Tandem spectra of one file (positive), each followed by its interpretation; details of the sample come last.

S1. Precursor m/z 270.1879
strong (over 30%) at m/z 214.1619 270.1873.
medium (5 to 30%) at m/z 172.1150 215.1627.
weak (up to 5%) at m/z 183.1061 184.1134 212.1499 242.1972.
Ion C18H24NO+, likely [M+H]+ of C18H23NO; structure open. This scan alone may not settle the call. Estimated probability 0.74. RT = 4.9 min

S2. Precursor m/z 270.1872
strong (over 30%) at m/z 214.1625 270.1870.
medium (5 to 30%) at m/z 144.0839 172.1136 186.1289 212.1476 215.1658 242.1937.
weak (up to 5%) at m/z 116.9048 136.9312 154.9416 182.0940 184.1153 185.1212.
Fragments: 242.1937 C17H24N+, 214.1625 C15H20N+, 186.1289 C13H16N+, 172.1136 C12H14N+. Ion C18H24NO+, likely [M+H]+ of C18H23NO; structure open. Estimated probability 0.86. RT = 4.9 min

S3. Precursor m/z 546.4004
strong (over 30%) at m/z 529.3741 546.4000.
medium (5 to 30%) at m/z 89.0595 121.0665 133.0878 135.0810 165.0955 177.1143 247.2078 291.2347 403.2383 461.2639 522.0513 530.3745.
Mass differences fit NH3 to 529.3741. Main product ions: 530.3745 C28H52NO8+, 529.3741 C29H53O8+, 403.2383 C20H35O8+, 291.2347 C19H31O2+, 135.0810 C9H11O+, 121.0665 C8H9O+. Ion formula probably C29H56NO8+. Likely class: Phenol ethers. Estimated probability 0.86. RT = 4.9 min

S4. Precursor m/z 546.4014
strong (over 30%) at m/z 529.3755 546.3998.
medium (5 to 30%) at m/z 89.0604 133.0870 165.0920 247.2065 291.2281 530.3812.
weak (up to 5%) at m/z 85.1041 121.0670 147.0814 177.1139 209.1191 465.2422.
Mass differences fit NH3 to 529.3755. Fragments: 529.3755 C29H53O8+, 247.2065 C17H27O+, 209.1191 C12H17O3+, 165.0920 C10H13O2+, 147.0814 C10H11O+, 121.0670 C8H9O+. Ion C29H56NO8+, likely [M+NH4]+ of C29H52O8; structure open. Likely class: Phenol ethers. Estimated probability 0.74. RT = 5.0 min.
Chance of each structure for C29H52O8 [M+NH4]+: CCCCCCCCCc1ccc(OCCOCCOCCOCCOCCOCCOCCO)cc1 (43%) | CC(C)CCCCCCc1ccc(OCCOCCOCCOCCOCCOCCOCCO)cc1 (7%) | CCCCCCCCCc1ccccc1OCCOCCOCCOCCOCCOCCOCCO (5%) | other (45%)

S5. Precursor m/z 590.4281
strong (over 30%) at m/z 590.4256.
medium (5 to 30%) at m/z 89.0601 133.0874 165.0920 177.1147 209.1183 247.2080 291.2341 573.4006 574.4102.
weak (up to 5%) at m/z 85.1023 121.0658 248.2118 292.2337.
Mass differences fit NH3 to 573.4006. Fragments: 573.4006 C31H57O9+, 291.2341 C19H31O2+, 247.2080 C17H27O+, 209.1183 C12H17O3+. Tentatively CCCCCCCCCc1ccc(OCCOCCOCCOCCOCCOCCOCCOCCO)cc1 or a related isomer (C31H56O9, [M+NH4]+). Estimated probability 0.50. RT = 5.0 min.
Chance of each structure for C31H56O9 [M+NH4]+: CCCCCCC(C)(C)c1ccc(OCCOCCOCCOCCOCCOCCOCCOCCO)cc1 (19%) | CCCCCCCCCc1ccc(OCCOCCOCCOCCOCCOCCOCCOCCO)cc1 (18%) | other (63%)

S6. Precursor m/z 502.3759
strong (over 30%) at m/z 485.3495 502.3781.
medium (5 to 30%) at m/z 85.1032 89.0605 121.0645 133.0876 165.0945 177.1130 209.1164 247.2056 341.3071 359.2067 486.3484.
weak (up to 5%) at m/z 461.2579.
Mass differences fit NH3 to 485.3495. Ion formula probably C27H52NO7+. This scan alone may not settle the call. Estimated probability 0.88. RT = 5.0 min

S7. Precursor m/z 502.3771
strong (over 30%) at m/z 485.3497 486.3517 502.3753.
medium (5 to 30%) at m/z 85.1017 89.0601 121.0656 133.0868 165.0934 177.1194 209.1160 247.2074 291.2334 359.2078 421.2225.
Mass differences fit NH3 to 485.3497. Ion C27H52NO7+, likely [M+NH4]+ of C27H48O7; structure open. This scan alone may not settle the call. Estimated probability 0.84. RT = 5.0 min.
Chance of each structure for C27H48O7 [M+NH4]+: CCCCCCC(C)(C)c1ccc(OCCOCCOCCOCCOCCOCCO)cc1 (11%) | CCCCCCCCCc1ccc(OCCOCCOCCOCCOCCOCCO)cc1 (10%) | other (79%)

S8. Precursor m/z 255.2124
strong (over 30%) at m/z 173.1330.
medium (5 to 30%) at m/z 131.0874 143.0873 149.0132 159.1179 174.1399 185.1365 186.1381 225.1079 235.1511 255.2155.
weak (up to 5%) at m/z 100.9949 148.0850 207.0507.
Composition C19H27+; not identified further. This scan alone may not settle the call. Estimated probability 0.97. RT = 5.0 min.
Chance of each structure: 18-Norabieta-8,11,13-trien-4-ol, CC(C)c1ccc2c(c1)CCC1C(C)(O)CCCC21C as [M+H-H2O]+ (28%) | CC1=CCCC2(C)c3ccc(C(C)C)cc3CCC12 as [M+H]+ (in silico) (5%) | CC1=CCC2(C)c3ccc(C(C)C)cc3CCC2C1 as [M+H]+ (3%) | other (64%)

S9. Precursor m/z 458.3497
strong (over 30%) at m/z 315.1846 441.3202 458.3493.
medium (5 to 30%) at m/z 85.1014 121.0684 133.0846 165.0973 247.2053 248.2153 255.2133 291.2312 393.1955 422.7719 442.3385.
Ion C25H48NO6+, likely [M+NH4]+ of C25H44O6; structure open. Likely class: Benzene and substituted derivatives. This scan alone may not settle the call. Estimated probability 0.92. RT = 5.1 min.
Chance of each structure for C25H44O6 [M+NH4]+: CCCCCCC(C)(C)c1ccc(OCCOCCOCCOCCOCCO)cc1 (45%) | CCCCCCCCCc1ccc(OCCOCCOCCOCCOCCO)cc1 (5%) | CCC(C)CCC(CC)c1ccc(OCCOCCOCCOCCOCCO)cc1 (3%) | CCCCCC(C)(CC)c1ccc(OCCOCCOCCOCCOCCO)cc1 (3%) | other (44%)

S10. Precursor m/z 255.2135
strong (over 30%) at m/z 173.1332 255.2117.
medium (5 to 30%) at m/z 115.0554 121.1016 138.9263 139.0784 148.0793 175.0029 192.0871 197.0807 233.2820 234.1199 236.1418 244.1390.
Ion formula probably C19H27+. This scan alone may not settle the call. RT = 5.1 min

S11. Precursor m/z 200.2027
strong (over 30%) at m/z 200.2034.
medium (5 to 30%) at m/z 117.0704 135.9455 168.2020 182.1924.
Mass differences fit H2O to 182.1924. Ion formula probably C12H26NO+. This scan alone may not settle the call. RT = 5.1 min

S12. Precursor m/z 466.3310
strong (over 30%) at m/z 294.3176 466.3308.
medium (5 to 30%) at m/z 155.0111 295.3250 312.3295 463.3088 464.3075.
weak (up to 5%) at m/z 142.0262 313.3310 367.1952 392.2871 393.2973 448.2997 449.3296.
Fragment formulas: 312.3295 C20H42NO+, 294.3176 C20H40N+, 155.0111 C3H8O5P+, 142.0262 C2H9NO4P+. Likely the lipid LPE O-18:1 (C23H48NO6P, [M+H]+). Estimated probability 0.86. RT = 5.2 min

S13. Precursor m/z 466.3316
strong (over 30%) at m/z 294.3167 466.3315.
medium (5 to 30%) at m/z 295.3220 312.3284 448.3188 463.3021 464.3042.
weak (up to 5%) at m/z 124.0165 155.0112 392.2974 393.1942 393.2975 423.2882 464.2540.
Main product ions: 448.3188 C23H47NO5P+, 423.2882 C21H44O6P+, 392.2974 C20H43NO4P+, 312.3284 C20H42NO+, 294.3167 C20H40N+, 155.0112 C3H8O5P+. Likely the lipid LPE O-18:1 (C23H48NO6P, [M+H]+). Estimated probability 0.86. RT = 5.2 min

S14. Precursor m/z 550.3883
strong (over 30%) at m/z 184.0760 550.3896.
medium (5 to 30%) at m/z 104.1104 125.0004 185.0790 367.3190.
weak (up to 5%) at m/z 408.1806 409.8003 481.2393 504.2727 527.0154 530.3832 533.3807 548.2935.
Ion C28H57NO7P+, likely [M+H]+ of C28H56NO7P; structure open. This scan alone may not settle the call. Estimated probability 0.70. RT = 5.2 min

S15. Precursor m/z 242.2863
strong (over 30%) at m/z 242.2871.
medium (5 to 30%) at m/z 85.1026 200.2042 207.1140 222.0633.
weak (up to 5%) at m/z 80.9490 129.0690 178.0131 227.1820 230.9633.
Ion formula probably C16H36N+. RT = 5.3 min

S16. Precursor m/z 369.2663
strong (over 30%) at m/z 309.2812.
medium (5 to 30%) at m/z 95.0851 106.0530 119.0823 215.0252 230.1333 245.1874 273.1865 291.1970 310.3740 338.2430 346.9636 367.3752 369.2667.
Fragments: 291.1970 C18H27O3+, 273.1865 C18H25O2+, 95.0851 C7H11+. Ion formula probably C21H37O5+. Estimated probability 0.66. RT = 5.3 min

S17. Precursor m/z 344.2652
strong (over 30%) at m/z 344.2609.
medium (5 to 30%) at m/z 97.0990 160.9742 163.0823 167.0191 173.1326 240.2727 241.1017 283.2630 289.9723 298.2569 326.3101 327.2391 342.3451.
Mass differences fit NH3 to 327.2391. RT = 5.4 min

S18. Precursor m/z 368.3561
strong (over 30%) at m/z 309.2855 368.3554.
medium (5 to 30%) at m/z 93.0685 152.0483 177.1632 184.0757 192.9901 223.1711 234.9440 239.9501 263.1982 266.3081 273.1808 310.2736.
Mass differences fit C3H9N to 309.2855. Ion formula probably C23H46NO2+. This scan alone may not settle the call. Some main peaks are unassigned, so the spectrum may be mixed. RT = 5.4 min

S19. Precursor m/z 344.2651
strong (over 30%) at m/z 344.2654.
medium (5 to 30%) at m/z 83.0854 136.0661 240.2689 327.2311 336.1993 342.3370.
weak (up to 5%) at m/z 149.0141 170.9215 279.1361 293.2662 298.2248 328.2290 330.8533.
Mass differences fit C2H6O to 298.2248. Small ions: 83.0854 C6H11+. RT = 5.4 min

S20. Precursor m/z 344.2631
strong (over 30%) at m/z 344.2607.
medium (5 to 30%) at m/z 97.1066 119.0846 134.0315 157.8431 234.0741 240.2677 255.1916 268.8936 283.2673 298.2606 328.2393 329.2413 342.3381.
Mass differences fit CH2O2 to 298.2606. RT = 5.5 min

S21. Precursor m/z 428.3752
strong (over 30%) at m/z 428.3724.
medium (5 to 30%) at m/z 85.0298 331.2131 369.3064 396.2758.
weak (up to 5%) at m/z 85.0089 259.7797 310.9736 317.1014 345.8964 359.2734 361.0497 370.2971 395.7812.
Mass differences fit C3H9N to 369.3064. Main product ions: 370.2971 C21H40NO4+, 369.3064 C22H41O4+, 85.0298 C4H5O2+. Ion formula probably C25H50NO4+. RT = 5.5 min

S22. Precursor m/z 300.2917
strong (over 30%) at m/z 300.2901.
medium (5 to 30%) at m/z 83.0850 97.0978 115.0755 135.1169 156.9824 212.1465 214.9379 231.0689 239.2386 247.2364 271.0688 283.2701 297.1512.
Main product ions: 115.0755 C6H11O2+, 83.0850 C6H11+. Ion formula probably C18H38NO2+. RT = 5.5 min

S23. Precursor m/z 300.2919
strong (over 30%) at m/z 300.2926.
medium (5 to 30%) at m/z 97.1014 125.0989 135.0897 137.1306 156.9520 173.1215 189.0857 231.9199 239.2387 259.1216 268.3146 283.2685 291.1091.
Mass differences fit NH3 to 283.2685. Main product ions: 283.2685 C18H35O2+, 239.2387 C16H31O+, 125.0989 C8H13O+, 97.1014 C7H13+. Ion formula probably C18H38NO2+. RT = 5.5 min

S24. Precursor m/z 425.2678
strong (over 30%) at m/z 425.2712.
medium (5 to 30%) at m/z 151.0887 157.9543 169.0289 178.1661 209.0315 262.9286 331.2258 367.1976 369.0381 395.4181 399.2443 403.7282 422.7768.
Ion formula probably C20H42O7P+. This scan alone may not settle the call. RT = 5.7 min

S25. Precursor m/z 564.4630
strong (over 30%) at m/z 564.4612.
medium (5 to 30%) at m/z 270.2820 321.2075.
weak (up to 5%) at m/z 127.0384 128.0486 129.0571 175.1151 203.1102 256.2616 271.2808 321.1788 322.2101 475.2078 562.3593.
Ranked ion formulas (unconfirmed): C34H62NO5+ (score 0.41, explains 53%). RT = 5.7 min

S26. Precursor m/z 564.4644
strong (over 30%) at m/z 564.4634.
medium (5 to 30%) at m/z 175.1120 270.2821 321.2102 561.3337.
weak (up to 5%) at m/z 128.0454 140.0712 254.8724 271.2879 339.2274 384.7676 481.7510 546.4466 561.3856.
Ranked ion formulas (unconfirmed): C34H62NO5+ (score 0.28, explains 49%). RT = 5.7 min

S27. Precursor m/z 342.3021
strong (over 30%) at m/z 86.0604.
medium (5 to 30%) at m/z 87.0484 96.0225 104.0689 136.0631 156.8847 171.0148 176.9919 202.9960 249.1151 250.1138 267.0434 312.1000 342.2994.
Tentatively GABA-C16:0, CCCCCCCCCCCCCCCC(=O)NCCCC(=O)O or a related isomer (C20H39NO3, [M+H]+). Estimated probability 0.54. RT = 5.7 min.
Chance of each structure for C20H39NO3 [M+H]+: GABA-C16:0, CCCCCCCCCCCCCCCC(=O)NCCCC(=O)O (54%) | other (46%)

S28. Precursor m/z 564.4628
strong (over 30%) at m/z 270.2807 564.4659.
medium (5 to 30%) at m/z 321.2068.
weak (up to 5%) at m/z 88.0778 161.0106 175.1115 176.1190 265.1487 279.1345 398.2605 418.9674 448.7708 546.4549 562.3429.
Mass differences fit H2O to 546.4549. Small ions: 88.0778 C4H10NO+. RT = 5.8 min

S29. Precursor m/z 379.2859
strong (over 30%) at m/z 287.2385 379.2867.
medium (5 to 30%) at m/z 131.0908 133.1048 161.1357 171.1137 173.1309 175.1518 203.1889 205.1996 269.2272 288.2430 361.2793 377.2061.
Mass differences fit H2O to 361.2793. Fragment formulas: 361.2793 C23H37O3+, 287.2385 C20H31O+, 269.2272 C20H29+. Ion formula probably C23H39O4+. RT = 5.8 min

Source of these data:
Source: Mus musculus
Instrument: maXis
Material: brain
Treatment: poly I:C, Streptococcus
Project: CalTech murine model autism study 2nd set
